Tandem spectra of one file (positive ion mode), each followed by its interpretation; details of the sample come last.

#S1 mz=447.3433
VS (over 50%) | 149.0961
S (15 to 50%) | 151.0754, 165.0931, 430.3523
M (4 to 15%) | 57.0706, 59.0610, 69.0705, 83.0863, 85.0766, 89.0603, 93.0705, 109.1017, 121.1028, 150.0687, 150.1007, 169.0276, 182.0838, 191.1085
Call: Ion formula probably C28H47O4+. This scan alone may not settle the call. Confidence 0.68. Retention 339 s.
Peak formulas, by exact mass: 57.0706 C4H9+; 69.0705 C5H9+; 83.0863 C6H11+; 93.0705 C7H9+; 109.1017 C8H13+; 149.0961 C10H13O+; 151.0754 C9H11O2+

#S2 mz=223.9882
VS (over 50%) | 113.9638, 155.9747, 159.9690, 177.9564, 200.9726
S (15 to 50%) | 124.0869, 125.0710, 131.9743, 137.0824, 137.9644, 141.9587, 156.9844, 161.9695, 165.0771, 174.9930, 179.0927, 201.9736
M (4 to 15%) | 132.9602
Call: Reads as inorganic or metal-containing ion. Confidence 0.80. Retention 339 s.

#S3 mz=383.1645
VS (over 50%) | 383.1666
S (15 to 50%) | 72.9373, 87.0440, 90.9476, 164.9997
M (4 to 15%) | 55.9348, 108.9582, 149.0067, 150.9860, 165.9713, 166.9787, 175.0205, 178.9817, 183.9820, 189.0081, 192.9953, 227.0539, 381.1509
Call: Probably not a sample metabolite as such: iron adduct ion, FeC14H35N2O4S+. Confidence 0.58. Retention 339 s.

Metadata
Organism: Mus musculus
Mass spectrometer: Q-Exactive
Preparation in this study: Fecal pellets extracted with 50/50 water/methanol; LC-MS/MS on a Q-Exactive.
Medium: high-fat diet
Dose: 8 weeks
Setting: On counter
Material: feces
Time: collection 12
Extract: 50/50 water/methanol
Cage: 4
Treatment: room air control
Latitude and longitude as deposited: 32.84 N, 117.26 W
Genotype: LDLR knockout
Study: Mouse Fecal Metabolites
Tags: Mouse, Fecal, Feces
Repository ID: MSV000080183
